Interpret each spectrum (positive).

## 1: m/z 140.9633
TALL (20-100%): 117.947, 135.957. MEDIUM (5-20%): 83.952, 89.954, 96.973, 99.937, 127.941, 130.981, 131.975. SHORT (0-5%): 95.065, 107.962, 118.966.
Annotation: Likely inorganic or metal-containing ion. (p = 0.80). Observed at 13 s.

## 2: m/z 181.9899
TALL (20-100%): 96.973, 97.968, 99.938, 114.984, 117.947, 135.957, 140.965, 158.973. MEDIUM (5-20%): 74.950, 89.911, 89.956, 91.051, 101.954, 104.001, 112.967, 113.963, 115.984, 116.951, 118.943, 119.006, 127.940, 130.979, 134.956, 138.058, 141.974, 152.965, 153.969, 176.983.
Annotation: Likely inorganic or metal-containing ion. (p = 0.80). Observed at 14 s.

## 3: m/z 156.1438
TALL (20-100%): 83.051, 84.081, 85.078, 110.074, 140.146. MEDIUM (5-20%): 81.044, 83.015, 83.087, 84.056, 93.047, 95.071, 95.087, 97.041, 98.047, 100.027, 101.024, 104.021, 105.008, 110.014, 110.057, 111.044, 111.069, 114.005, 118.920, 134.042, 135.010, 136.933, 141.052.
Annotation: Unknown. Observed at 20 s.

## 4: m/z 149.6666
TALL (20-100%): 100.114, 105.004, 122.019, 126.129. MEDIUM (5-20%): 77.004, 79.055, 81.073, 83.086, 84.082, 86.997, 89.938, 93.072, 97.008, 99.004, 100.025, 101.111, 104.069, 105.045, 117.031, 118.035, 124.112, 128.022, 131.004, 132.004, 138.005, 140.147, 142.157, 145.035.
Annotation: Unassigned. Observed at 135 s.

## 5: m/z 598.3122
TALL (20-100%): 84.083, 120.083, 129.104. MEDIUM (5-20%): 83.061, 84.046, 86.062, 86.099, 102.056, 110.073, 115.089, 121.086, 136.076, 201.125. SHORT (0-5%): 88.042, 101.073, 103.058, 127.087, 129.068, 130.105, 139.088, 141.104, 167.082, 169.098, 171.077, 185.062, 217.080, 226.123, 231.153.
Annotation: Fragments with one fitting formula: 129.104 C6H13N2O+, 120.083 C8H10N+, 115.089 C5H11N2O+, 102.056 C4H8NO2+, 86.062 C4H8NO+, 84.083 C5H10N+, 84.046 C4H6NO+, 83.061 C4H7N2+. Often a marker: 120.083 (phenylalanine immonium), 84.083 (lysine or pipecolate immonium), 84.046 (glutamate or glutamine fragment); isomers are possible. Observed at 140 s.

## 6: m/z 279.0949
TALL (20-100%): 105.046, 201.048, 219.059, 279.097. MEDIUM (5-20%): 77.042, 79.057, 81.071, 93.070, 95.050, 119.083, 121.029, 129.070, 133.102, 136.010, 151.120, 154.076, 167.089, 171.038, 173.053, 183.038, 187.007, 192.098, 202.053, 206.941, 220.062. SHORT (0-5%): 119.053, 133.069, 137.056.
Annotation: Triphenylphosphine oxide, O=P(c1ccccc1)(c1ccccc1)c1ccccc1; C18H15OP, [M+H]+. No standard was run. Observed at 163 s.

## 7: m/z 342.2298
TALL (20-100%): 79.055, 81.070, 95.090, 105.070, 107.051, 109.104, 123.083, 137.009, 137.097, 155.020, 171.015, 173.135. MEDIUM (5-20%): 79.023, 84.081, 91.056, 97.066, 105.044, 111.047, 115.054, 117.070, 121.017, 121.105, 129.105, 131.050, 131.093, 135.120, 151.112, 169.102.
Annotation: Fragments with one fitting formula: 107.051 C7H7O+, 91.056 C7H7+, 84.081 C5H10N+, 81.070 C6H9+, 79.055 C6H7+. Often a marker: 91.056 (benzyl or tropylium); isomers are possible. Observed at 167 s.

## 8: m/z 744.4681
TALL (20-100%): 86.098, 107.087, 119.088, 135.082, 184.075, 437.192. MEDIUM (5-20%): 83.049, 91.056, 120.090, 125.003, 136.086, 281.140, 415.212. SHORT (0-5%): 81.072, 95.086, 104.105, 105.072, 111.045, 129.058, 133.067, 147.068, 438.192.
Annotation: Fragments with one fitting formula: 119.088 C9H11+, 107.087 C8H11+, 91.056 C7H7+, 86.098 C5H12N+. Observed at 174 s.

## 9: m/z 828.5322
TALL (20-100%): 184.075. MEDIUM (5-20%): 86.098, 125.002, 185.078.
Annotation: Best ion formula, uncertain: C44H79NO11P+. (p = 0.87). Observed at 225 s.
Peak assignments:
  86.098: C5H12N+
  184.075: C5H15NO4P+

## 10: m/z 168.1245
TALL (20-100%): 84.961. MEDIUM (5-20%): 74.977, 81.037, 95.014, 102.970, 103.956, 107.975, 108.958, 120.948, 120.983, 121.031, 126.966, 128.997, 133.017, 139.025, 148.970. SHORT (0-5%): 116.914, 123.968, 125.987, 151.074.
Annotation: Likely inorganic or metal-containing ion. A better scan would help confirm this. (p = 0.75). Observed at 631 s.

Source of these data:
Sample origin: Mus musculus
MS platform: maXis
Study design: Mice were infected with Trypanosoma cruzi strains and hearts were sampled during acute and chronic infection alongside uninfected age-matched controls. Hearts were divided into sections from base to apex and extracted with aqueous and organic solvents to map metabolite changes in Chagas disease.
Material: heart tissue
Health: uninfected control
Data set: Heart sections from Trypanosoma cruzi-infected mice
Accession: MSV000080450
